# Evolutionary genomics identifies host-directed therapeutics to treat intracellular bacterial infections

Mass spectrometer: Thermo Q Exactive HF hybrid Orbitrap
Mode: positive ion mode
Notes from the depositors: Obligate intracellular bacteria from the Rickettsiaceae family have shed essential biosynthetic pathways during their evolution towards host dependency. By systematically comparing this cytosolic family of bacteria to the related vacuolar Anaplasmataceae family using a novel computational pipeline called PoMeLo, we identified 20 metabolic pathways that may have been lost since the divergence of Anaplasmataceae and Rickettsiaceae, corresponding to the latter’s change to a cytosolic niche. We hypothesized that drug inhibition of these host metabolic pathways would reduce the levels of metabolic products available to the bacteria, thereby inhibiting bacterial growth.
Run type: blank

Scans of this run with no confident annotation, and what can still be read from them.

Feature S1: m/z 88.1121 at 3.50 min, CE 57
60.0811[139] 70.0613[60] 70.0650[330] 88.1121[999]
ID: Neutral losses: C2H4 to 60.0811. Composition C5H14N+; not identified further. A better scan would help confirm this. The spectrum may be mixed.

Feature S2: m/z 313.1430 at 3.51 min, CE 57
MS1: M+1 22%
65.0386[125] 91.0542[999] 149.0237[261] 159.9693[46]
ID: [M+H]+ of C19H20O4; probably Benzyl butyl phthalate, CCCCOC(=O)c1ccccc1C(=O)OCc1ccccc1 or a near isomer. Class: Benzene and substituted derivatives.
Chance of each structure for C19H20O4 [M+H]+: Benzyl butyl phthalate, CCCCOC(=O)c1ccccc1C(=O)OCc1ccccc1 85%; not listed 15%

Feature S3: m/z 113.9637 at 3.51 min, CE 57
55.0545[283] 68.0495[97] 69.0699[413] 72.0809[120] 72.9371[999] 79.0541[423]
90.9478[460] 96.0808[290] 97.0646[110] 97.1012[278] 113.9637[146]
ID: Probably not a sample metabolite as such: iron adduct ion, FeC2H4NO+. The spectrum may be mixed.

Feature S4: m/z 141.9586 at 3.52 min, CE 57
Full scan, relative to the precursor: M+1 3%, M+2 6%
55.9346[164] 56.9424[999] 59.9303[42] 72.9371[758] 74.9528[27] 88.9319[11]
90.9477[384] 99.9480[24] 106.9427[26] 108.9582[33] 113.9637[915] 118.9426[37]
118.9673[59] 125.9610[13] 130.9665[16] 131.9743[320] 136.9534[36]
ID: Likely inorganic or metal-containing ion.

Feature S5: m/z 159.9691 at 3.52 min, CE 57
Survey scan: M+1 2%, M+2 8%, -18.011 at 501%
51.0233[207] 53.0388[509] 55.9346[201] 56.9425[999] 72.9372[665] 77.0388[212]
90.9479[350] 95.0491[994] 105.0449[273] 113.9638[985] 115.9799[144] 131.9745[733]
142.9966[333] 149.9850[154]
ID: Probably not a sample metabolite as such: iron adduct ion, FeC3H6NO3+.

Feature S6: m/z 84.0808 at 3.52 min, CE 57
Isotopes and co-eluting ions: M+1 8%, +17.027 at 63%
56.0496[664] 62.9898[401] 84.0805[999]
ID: Neutral losses: C2H4 to 56.0496. Ion C5H10N+, likely [M+H]+ of C5H9N; structure open. A better scan would help confirm this.
Chance of each structure for C5H9N [M+H]+: Pentanenitrile, CCCCC#N 28%; 2-Methylbutyronitrile, CCC(C)C#N 3%; not listed 69%

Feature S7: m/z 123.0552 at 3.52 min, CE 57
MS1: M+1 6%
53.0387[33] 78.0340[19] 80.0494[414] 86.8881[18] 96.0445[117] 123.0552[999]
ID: Neutral losses: HCN to 96.0445, HNCO to 80.0494. [M+H]+ of C6H6N2O, probably Nicotinamide, NC(=O)c1cccnc1.
Chance of each structure for C6H6N2O [M+H]+: Nicotinamide, NC(=O)c1cccnc1 88%; not listed 12%

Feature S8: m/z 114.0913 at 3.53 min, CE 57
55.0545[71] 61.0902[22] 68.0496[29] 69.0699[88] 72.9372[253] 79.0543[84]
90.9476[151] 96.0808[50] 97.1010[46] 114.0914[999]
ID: Neutral losses: H2O + NH3 to 79.0543, CH3NO to 69.0699. Composition C6H12NO+; not identified further. The spectrum may be mixed.

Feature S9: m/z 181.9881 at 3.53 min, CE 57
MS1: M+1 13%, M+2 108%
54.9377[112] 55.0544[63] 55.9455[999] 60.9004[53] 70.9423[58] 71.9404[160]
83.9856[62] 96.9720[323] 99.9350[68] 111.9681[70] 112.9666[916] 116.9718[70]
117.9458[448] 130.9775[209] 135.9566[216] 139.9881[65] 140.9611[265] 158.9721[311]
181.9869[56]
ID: Likely inorganic or metal-containing ion.

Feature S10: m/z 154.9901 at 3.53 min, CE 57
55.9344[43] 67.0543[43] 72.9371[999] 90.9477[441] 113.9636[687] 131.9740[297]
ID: Likely inorganic or metal-containing ion.

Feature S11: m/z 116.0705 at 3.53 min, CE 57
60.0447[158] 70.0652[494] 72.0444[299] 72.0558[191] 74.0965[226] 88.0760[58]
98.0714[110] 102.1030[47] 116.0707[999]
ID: Neutral losses: CH2O2 to 70.0652. Assigned ions: 72.0444 C3H6NO+, 70.0652 C4H8N+, 60.0447 C2H6NO+. [M+H]+ of C5H9NO2; a weak lead is Proline, O=C(O)C1CCCN1 or something close to it. Class: Carboxylic acids and derivatives. The spectrum may be mixed.
Chance of each structure for C5H9NO2 [M+H]+: Proline, O=C(O)C1CCCN1 37%; not listed 63%

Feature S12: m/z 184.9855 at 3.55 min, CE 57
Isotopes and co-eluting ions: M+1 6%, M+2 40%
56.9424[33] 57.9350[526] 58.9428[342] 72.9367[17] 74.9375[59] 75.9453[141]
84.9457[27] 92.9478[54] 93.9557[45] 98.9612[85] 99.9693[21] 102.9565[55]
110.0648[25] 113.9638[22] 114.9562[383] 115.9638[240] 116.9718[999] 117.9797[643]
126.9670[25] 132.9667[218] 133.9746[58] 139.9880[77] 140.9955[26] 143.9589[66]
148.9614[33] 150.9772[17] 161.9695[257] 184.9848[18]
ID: Likely inorganic or metal-containing ion.

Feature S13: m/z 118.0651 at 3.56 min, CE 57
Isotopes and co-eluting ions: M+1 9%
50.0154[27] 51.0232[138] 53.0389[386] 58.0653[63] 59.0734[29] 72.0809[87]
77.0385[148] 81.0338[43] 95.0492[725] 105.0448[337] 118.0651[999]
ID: Composition C8H8N+; not identified further.

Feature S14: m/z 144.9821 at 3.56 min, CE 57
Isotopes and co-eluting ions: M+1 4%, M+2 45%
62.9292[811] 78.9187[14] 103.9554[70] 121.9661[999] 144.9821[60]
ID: Likely inorganic or metal-containing ion.

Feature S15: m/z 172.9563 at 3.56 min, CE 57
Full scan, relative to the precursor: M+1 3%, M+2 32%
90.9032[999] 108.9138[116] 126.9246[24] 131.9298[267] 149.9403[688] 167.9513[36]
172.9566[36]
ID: Likely inorganic or metal-containing ion.

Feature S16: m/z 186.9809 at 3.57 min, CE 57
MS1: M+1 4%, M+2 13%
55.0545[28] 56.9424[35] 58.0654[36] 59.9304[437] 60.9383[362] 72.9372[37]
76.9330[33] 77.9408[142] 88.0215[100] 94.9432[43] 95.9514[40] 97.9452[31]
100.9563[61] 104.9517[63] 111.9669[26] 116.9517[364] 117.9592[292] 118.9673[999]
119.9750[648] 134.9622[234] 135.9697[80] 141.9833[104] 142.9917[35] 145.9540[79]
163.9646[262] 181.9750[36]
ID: Likely inorganic or metal-containing ion.

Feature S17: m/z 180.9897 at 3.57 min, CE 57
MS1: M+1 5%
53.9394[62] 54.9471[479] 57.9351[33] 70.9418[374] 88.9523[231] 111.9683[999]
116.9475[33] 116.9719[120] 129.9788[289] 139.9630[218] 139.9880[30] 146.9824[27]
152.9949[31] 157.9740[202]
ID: Likely inorganic or metal-containing ion.

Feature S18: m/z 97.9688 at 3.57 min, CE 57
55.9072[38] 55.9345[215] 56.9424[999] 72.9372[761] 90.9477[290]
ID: Likely inorganic or metal-containing ion.

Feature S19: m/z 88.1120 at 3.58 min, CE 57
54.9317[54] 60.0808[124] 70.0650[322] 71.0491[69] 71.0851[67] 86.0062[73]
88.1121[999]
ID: Neutral losses: C2H4 to 60.0808. Best ion formula, uncertain: C5H14N+. A better scan would help confirm this. The spectrum may be mixed.
